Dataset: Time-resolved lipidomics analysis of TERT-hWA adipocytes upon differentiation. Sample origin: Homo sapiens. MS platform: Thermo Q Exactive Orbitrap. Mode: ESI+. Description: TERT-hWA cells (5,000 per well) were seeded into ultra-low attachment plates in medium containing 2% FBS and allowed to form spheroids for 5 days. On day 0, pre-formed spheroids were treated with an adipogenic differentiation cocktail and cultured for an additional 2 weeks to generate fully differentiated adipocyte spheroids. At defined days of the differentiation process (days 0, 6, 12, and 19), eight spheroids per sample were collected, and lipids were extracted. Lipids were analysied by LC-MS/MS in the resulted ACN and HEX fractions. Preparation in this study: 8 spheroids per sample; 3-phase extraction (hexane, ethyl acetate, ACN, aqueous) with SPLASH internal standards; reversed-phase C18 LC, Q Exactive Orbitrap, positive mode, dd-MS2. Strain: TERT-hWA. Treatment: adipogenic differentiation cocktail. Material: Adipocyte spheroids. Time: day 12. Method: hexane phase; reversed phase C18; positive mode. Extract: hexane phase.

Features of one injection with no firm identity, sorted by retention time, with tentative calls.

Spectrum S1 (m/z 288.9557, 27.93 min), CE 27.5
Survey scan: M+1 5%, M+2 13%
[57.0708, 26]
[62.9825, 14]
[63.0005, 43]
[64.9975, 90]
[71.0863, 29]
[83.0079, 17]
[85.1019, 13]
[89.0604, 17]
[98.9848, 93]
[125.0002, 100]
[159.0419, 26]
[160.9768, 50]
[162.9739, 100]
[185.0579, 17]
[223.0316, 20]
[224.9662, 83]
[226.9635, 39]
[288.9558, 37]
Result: Fragments with one fitting formula: 85.1019 C6H13+, 71.0863 C5H11+, 57.0708 C4H9+.

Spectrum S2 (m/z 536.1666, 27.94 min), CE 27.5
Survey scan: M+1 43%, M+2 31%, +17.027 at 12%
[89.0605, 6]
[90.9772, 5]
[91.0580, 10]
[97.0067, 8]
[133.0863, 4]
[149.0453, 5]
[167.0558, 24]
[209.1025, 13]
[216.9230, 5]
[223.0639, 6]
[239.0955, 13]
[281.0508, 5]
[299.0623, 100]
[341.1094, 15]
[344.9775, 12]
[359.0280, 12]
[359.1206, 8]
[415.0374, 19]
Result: Reads as siloxane background ion. (p = 0.95)

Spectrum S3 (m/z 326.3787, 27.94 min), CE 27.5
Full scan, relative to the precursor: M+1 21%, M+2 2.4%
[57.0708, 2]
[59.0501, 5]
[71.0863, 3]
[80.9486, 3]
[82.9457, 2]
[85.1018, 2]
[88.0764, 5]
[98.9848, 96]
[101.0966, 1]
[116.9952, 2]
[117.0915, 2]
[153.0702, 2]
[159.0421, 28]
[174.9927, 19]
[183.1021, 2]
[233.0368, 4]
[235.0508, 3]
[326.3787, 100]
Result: Tentative composition C22H48N+. Some main peaks are unassigned, so the spectrum may be mixed.

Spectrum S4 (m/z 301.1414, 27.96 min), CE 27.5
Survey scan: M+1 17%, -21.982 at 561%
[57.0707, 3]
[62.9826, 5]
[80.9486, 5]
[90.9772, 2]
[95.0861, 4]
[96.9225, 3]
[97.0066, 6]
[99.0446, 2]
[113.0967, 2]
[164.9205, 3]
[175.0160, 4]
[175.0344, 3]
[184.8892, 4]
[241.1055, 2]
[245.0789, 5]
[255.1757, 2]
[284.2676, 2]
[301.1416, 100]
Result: Tentative composition C16H22NaO4+.

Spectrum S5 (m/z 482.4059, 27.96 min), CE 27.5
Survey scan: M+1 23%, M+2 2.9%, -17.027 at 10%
[69.0707, 5] "C5H9+"
[71.0863, 5] "C5H11+"
[87.0447, 3]
[87.0811, 4] "C5H11O+"
[89.0604, 100]
[90.9773, 4]
[97.0066, 7]
[97.0095, 3]
[102.1282, 3]
[107.0707, 6] "C4H11O3+"
[133.0863, 94]
[149.1174, 17] "C7H17O3+"
[158.9647, 3]
[177.1126, 28]
[195.1232, 5] "C8H19O5+"
[196.8663, 3]
[239.1495, 8] "C10H23O6+"
[283.1757, 37] "C12H27O7+ loss of C13H29N"
Result: Ion C25H56NO7+, likely [M+NH4]+ of C25H52O7; structure open. Class: Organooxygen compounds. (p = 0.90).
Ranked candidates for C25H52O7 [M+NH4]+: CCCCCCCCCCCCCOCCOCCOCCOCCOCCOCCO (27%); CCCCCCCCCCCC(C)OCCOCCOCCOCCOCCOCCO (in silico) (8%); something else (65%)

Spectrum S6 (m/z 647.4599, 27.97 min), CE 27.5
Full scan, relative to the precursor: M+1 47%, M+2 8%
[57.0708, 6] "C4H9+"
[71.9379, 3]
[71.9401, 4]
[97.0058, 1] "CH6O3P+"
[97.0083, 2]
[102.1283, 11]
[147.1173, 4] "C11H15+"
[189.1645, 3] "C14H21+"
[291.1150, 2] "C16H20O3P+"
[295.1823, 2]
[347.1776, 9] "C20H28O3P+"
[358.0456, 2]
[407.2359, 2]
[441.2929, 11]
[444.5087, 2]
[591.3984, 4] "C38H56O3P+ loss of C4H8"
[643.0777, 2]
[647.4602, 100] "C42H64O3P+ (precursor)"
Result: [M+H]+ of C42H63O3P; a weak lead is Irgafos 168, CC(C)(C)c1ccc(OP(Oc2ccc(C(C)(C)C)cc2C(C)(C)C)Oc2ccc(C(C)(C)C)cc2C(C)(C)C)c(C(C)(C)C)c1 or something close to it. Class: Benzene and substituted derivatives. (p = 0.54).
Ranked candidates for C42H63O3P [M+H]+: Irgafos 168, CC(C)(C)c1ccc(OP(Oc2ccc(C(C)(C)C)cc2C(C)(C)C)Oc2ccc(C(C)(C)C)cc2C(C)(C)C)c(C(C)(C)C)c1 (44%); tris(3,5-ditert-butylphenyl) phosphite, CC(C)(C)c1cc(OP(Oc2cc(C(C)(C)C)cc(C(C)(C)C)c2)Oc2cc(C(C)(C)C)cc(C(C)(C)C)c2)cc(C(C)(C)C)c1 (4%); something else (52%)

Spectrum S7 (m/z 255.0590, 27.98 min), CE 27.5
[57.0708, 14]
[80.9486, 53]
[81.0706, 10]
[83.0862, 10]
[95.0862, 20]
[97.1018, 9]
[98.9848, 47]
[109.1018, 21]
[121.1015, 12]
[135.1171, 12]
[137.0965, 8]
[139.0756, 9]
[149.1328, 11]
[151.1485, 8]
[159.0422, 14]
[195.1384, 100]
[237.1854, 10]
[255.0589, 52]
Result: Not annotated. The spectrum may be mixed.

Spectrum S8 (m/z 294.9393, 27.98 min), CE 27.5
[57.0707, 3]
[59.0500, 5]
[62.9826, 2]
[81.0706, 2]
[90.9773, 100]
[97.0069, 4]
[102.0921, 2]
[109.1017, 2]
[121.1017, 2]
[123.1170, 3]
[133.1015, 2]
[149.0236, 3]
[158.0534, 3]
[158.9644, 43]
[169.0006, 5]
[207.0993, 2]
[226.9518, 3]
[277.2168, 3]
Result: Reads as inorganic or metal-containing ion. (p = 0.80) The spectrum may be mixed.

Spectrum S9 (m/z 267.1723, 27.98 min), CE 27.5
[57.0708, 6] "C4H9+"
[80.9485, 13]
[82.9456, 7]
[95.0861, 5] "C7H11+ loss of C5H17O4P"
[98.9848, 100] "H4O4P+ loss of C12H24"
[109.1018, 6] "C8H13+ loss of C4H15O4P"
[133.1016, 5] "C10H13+ loss of C2H15O4P"
[147.1174, 5] "C11H15+ loss of CH13O4P"
[155.0469, 7] "C4H12O4P+ loss of C8H16"
[159.0421, 30]
[161.1329, 5] "C12H17+ loss of H11O4P"
[163.1485, 6] "C12H19+ loss of H9O4P"
[189.1641, 10]
[203.1800, 8]
[213.1641, 5]
[221.1902, 5]
[231.1747, 11]
[249.1855, 15]
Result: Tentative composition C12H28O4P+. This scan alone may not settle the call. (p = 0.84) The spectrum may be mixed.
Ranked candidates for C12H27O4P [M+H]+: Tributyl phosphate, CCCCOP(=O)(OCCCC)OCCCC (19%); Triisobutyl phosphate, CC(C)COP(=O)(OCC(C)C)OCC(C)C (5%); something else (76%)

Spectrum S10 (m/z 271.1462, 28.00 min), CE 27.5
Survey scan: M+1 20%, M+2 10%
[57.0708, 32] "C4H9+"
[65.9681, 5]
[65.9701, 5]
[71.0864, 2]
[81.0706, 2]
[95.0860, 3]
[97.0066, 3]
[109.1016, 2]
[113.0602, 2]
[123.1171, 2]
[135.0032, 14]
[147.1171, 3]
[159.0209, 100] "C6H8O3P+ loss of C8H16"
[176.9078, 3]
[197.0792, 3]
[215.0835, 21] "C10H16O3P+ loss of C4H8"
[219.0785, 22]
[254.1127, 4]
Result: Ion C14H24O3P+, likely [M+H]+ of C14H23O3P; structure open. Class: Benzene and substituted derivatives. This scan alone may not settle the call. (p = 0.80).
Ranked candidates for C14H23O3P [M+H]+: (2,4-ditert-butylphenyl) dihydrogen phosphite, CC(C)(C)c1ccc(OP(O)O)c(C(C)(C)C)c1 (26%); something else (74%)

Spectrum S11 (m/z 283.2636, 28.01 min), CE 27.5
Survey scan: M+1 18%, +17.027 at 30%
[57.0708, 20] "C4H9+"
[66.0750, 31]
[67.0550, 17] "C5H7+"
[69.0707, 23] "C5H9+"
[71.0863, 14] "C5H11+"
[80.9485, 21]
[81.0706, 32] "C6H9+"
[83.0863, 35] "C6H11+"
[89.0603, 30]
[95.0861, 48] "C7H11+ loss of C11H24O2"
[97.1018, 19] "C7H13+ loss of C11H22O2"
[109.1017, 35] "C8H13+ loss of C10H22O2"
[114.9617, 22]
[121.1015, 19] "C9H13+ loss of C9H22O2"
[123.1174, 14] "C9H15+ loss of C9H20O2"
[135.1171, 22] "C10H15+ loss of C8H20O2"
[149.1328, 14] "C11H17+ loss of C7H18O2"
[283.2636, 100] "C18H35O2+ (precursor)"
Result: Ion C18H35O2+, likely [M+H]+ of C18H34O2; structure open. (p = 0.78)

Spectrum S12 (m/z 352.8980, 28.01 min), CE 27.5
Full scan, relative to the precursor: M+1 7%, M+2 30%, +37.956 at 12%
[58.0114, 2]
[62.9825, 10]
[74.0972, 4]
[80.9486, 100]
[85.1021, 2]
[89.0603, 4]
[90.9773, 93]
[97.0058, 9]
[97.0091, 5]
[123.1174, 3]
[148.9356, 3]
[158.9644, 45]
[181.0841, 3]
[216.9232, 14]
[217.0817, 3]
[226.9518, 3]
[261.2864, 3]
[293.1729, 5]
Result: Reads as inorganic or metal-containing ion. (p = 0.80)

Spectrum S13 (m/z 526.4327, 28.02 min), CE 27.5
[66.0697, 7]
[80.9485, 5]
[81.0706, 4]
[84.0815, 9]
[89.0604, 20]
[102.0919, 100]
[123.1172, 12] "C9H15+"
[128.1074, 4]
[133.0862, 26]
[177.1125, 6]
[184.1701, 3]
[202.1078, 10] "C9H16NO4+"
[284.1864, 5] "C15H26NO4+"
[327.2015, 4]
[334.7283, 5]
[375.7679, 4]
[385.2707, 6]
[485.2872, 5]
Result: Ion formula C27H60NO8+; adduct and structure open. Class: Organooxygen compounds. This scan alone may not settle the call. (p = 0.90) The spectrum may be mixed.

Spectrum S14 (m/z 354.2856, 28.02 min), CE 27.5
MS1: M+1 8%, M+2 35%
[57.0708, 3]
[59.0500, 12] "C3H7O+"
[74.0973, 2]
[80.9485, 4]
[82.9457, 9]
[87.0447, 15] "C4H7O2+"
[88.0765, 5]
[88.1127, 11]
[89.0604, 2]
[90.9773, 8]
[97.0067, 6]
[101.0603, 5] "C5H9O2+"
[101.0968, 5] "C6H13O+"
[102.1282, 2]
[103.0759, 100] "C5H11O2+"
[119.0707, 5] "C5H11O3+"
[158.9644, 4]
[163.1331, 5] "C8H19O3+ loss of C9H21NO3"
Result: Tentatively CCCCOCCOCCOCOCCOCCOCCCC (C17H36O6, [M+NH4]+). (p = 0.60).
Ranked candidates for C17H36O6 [M+NH4]+: CCCCOCCOCCOCOCCOCCOCCCC (60%); something else (40%)

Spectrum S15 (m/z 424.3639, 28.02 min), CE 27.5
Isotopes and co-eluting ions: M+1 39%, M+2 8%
[57.0708, 8] "C4H9+"
[69.0707, 7] "C5H9+"
[71.0864, 15] "C5H11+"
[80.9486, 6]
[85.1021, 6] "C6H13+"
[88.9838, 4]
[89.0604, 100]
[97.0087, 9]
[107.0708, 10] "C4H11O3+"
[133.0863, 95]
[149.1174, 13] "C7H17O3+"
[151.0971, 10] "C6H15O4+"
[177.1124, 16]
[181.8028, 4]
[188.2224, 5]
[195.1234, 8] "C8H19O5+"
[199.8104, 6]
[239.1492, 54] "C10H23O6+ loss of C12H27N"
Result: Likely Laureth-5, CCCCCCCCCCCCOCCOCCOCCOCCOCCO or a close isomer (C22H46O6, [M+NH4]+). Class: Organooxygen compounds. (p = 0.75).
Ranked candidates for C22H46O6 [M+NH4]+: Laureth-5, CCCCCCCCCCCCOCCOCCOCCOCCOCCO (47%); CCCCCCCCCCC(C)OCCOCCOCCOCCOCCO (17%); CCCCCCCCCC(CC)OCCOCCOCCOCCOCCO (9%); CCCCCCCC(CCCC)OCCOCCOCCOCCOCCO (4%); something else (23%)

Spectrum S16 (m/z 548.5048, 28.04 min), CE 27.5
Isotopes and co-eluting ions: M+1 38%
[57.0708, 7] "C4H9+"
[71.0863, 6] "C5H11+"
[85.1019, 4] "C6H13+"
[99.1174, 1]
[102.0919, 3]
[107.0497, 93] "C7H7O+"
[121.0652, 2]
[149.0600, 100] "C9H9O2+"
[163.1120, 11] "C11H15O+"
[167.0706, 27] "C9H11O3+"
[205.1228, 5] "C13H17O2+"
[209.1177, 1]
[219.1749, 3]
[227.1281, 11]
[419.3521, 3]
Result: Likely Irganox 1076, CCCCCCCCCCCCCCCCCCOC(=O)CCc1cc(C(C)(C)C)c(O)c(C(C)(C)C)c1 or a close isomer (C35H62O3, [M+NH4]+). Class: Fatty Acyls. (p = 0.83).
Ranked candidates for C35H62O3 [M+NH4]+: Irganox 1076, CCCCCCCCCCCCCCCCCCOC(=O)CCc1cc(C(C)(C)C)c(O)c(C(C)(C)C)c1 (83%); something else (17%)

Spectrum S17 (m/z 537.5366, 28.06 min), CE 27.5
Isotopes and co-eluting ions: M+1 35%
[66.0400, 5]
[66.0420, 3]
[91.0578, 1]
[97.0064, 2]
[167.0560, 4]
[209.1025, 1]
[223.0638, 1]
[281.2955, 28] "C18H37N2+"
[282.2796, 100] "C18H36NO+"
[299.0616, 7]
[299.3063, 30] "C18H39N2O+"
[300.0625, 6]
[301.0599, 1]
[344.9767, 2]
[416.0368, 1]
Result: Likely N-[2-(hexadecanoylamino)ethyl]hexadecanamide, CCCCCCCCCCCCCCCC(=O)NCCNC(=O)CCCCCCCCCCCCCCC or a close isomer (C34H68N2O2, [M+H]+). Class: Fatty Acyls. (p = 0.73).
Ranked candidates for C34H68N2O2 [M+H]+: N-[2-(hexadecanoylamino)ethyl]hexadecanamide, CCCCCCCCCCCCCCCC(=O)NCCNC(=O)CCCCCCCCCCCCCCC (73%); 2-hexyl-N-[2-(2-hexyldecanoylamino)ethyl]decanamide, CCCCCCCCC(CCCCCC)C(=O)NCCNC(=O)C(CCCCCC)CCCCCCCC (4%); something else (23%)

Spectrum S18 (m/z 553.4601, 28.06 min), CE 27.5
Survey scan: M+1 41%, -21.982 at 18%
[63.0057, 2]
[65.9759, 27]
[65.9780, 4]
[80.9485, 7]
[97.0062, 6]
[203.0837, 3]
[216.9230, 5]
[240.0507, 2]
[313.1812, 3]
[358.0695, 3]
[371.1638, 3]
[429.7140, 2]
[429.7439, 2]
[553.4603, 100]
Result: Ion formula C35H62NaO3+; adduct and structure open. Another ion of the same compound would help confirm this.

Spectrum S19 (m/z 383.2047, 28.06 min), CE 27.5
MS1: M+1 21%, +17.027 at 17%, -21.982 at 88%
[57.0708, 2] "C4H9+"
[62.9827, 2]
[80.9486, 9]
[81.0705, 2] "C6H9+"
[82.9455, 7]
[91.0547, 3] "C7H7+"
[95.0858, 2] "C7H11+"
[97.0058, 3]
[97.0089, 3]
[109.1016, 2] "C8H13+"
[116.9148, 2]
[131.1467, 2]
[144.1656, 2]
[173.8313, 2]
[267.1211, 7] "C12H20NaO5+ loss of C6H12O2"
[311.0142, 2]
[327.1417, 12] "C14H24NaO7+ loss of C4H8"
[383.2046, 100] "C18H32NaO7+ (precursor)"
Result: Likely Tributyl citrate, CCCCOC(=O)CC(O)(CC(=O)OCCCC)C(=O)OCCCC (C18H32O7, [M+Na]+). Class: Carboxylic acids and derivatives. (p = 0.84).
Ranked candidates for C18H32O7 [M+Na]+: Tributyl citrate, CCCCOC(=O)CC(O)(CC(=O)OCCCC)C(=O)OCCCC (84%); tris(2-methylpropyl) 2-hydroxypropane-1,2,3-tricarboxylate, CC(C)COC(=O)CC(O)(CC(=O)OCC(C)C)C(=O)OCC(C)C (5%); something else (11%)

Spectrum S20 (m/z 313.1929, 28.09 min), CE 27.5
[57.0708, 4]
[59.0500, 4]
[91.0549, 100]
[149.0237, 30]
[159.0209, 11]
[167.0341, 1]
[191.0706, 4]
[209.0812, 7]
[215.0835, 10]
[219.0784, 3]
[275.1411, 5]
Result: Fragments with one fitting formula: 91.0549 C7H7+. Often a marker: 91.0549 (benzyl or tropylium); isomers are possible. Formula candidates: C17H30O3P+ (score 0.37, explains 73%). The spectrum may be mixed.

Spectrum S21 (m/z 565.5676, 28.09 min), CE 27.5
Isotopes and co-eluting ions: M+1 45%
[72.0483, 1]
[80.9485, 3]
[97.0070, 5]
[105.0704, 4] "C8H9+"
[107.9674, 2]
[191.9147, 2]
[216.9232, 4]
[226.9515, 2]
[281.2957, 30] "C18H37N2+"
[282.2796, 100] "C18H36NO+"
[299.3062, 29] "C18H39N2O+"
[309.3271, 27] "C20H41N2+"
[310.3109, 94] "C20H40NO+"
[319.8976, 1]
[327.3374, 29] "C20H43N2O+"
[367.9684, 1]
[392.8904, 2]
[565.5657, 2] "C36H73N2O2+ (precursor)"
Result: Likely N-[2-(hexadecanoylamino)ethyl]octadecanamide, CCCCCCCCCCCCCCCCCC(=O)NCCNC(=O)CCCCCCCCCCCCCCC or a close isomer (C36H72N2O2, [M+H]+). Class: Fatty Acyls. (p = 0.73).
Ranked candidates for C36H72N2O2 [M+H]+: N-[2-(hexadecanoylamino)ethyl]octadecanamide, CCCCCCCCCCCCCCCCCC(=O)NCCNC(=O)CCCCCCCCCCCCCCC (73%); something else (27%)

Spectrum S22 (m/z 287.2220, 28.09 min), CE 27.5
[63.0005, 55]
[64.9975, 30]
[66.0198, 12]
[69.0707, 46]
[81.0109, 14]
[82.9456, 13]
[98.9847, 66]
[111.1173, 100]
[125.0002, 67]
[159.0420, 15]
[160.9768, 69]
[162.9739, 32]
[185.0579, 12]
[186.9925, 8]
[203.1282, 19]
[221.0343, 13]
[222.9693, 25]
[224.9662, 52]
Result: Ion C16H31O4+, likely [M+H]+ of C16H30O4; structure open. Some main peaks are unassigned, so the spectrum may be mixed. The spectrum may be mixed.

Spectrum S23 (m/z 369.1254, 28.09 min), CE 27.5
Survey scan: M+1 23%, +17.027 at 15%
[80.9486, 3]
[97.0073, 1]
[102.1283, 1]
[107.9672, 1]
[306.2801, 2]
[327.0785, 100] "C18H16O4P+ loss of C3H6"
[369.1262, 5] "C21H22O4P+ (precursor)"
Result: Tentatively 2-Isopropylphenyl diphenyl phosphate, CC(C)c1ccccc1OP(=O)(Oc1ccccc1)Oc1ccccc1 (C21H21O4P, [M+H]+). Class: Organic phosphoric acids and derivatives. (p = 0.57).
Ranked candidates for C21H21O4P [M+H]+: 2-Isopropylphenyl diphenyl phosphate, CC(C)c1ccccc1OP(=O)(Oc1ccccc1)Oc1ccccc1 (57%); diphenyl (4-propan-2-ylphenyl) phosphate, CC(C)c1ccc(OP(=O)(Oc2ccccc2)Oc2ccccc2)cc1 (16%); something else (27%)

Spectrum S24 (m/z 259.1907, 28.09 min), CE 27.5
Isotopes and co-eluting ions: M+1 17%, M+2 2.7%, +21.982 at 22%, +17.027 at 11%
[57.0708, 10] "C4H9+"
[80.9485, 4]
[82.9455, 4]
[97.0069, 3]
[101.0603, 39] "C5H9O2+ loss of C9H18O2"
[111.0446, 44] "C6H7O2+ loss of C8H20O2"
[129.0186, 37]
[129.0550, 100] "C6H9O3+ loss of C8H18O"
[147.0654, 37] "C6H11O4+ loss of C8H16"
[157.1225, 3]
[167.0735, 5]
[171.1019, 13] "C9H15O3+ loss of C5H12O"
[185.0813, 3]
[185.1176, 14] "C10H17O3+ loss of C4H10O"
[189.1125, 10] "C9H17O4+ loss of C5H10"
[217.1592, 3]
[231.1596, 3]
[245.1753, 10] "C13H25O4+ loss of CH2"
Result: Ion C14H27O4+, likely [M+H]+ of C14H26O4; structure open. Class: Fatty Acyls. (p = 1.00).
Ranked candidates for C14H26O4 [M+H]+: Diisobutyl adipate, CC(C)COC(=O)CCCCC(=O)OCC(C)C (30%); dibutyladipate, CCCCOC(=O)CCCCC(=O)OCCCC (21%); something else (49%)

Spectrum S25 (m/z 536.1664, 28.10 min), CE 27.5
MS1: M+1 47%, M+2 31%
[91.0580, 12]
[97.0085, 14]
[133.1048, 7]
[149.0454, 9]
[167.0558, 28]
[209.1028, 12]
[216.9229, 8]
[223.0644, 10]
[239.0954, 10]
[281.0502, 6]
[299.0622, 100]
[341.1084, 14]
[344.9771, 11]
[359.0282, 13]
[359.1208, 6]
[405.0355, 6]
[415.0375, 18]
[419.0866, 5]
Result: Reads as siloxane background ion. (p = 0.95)
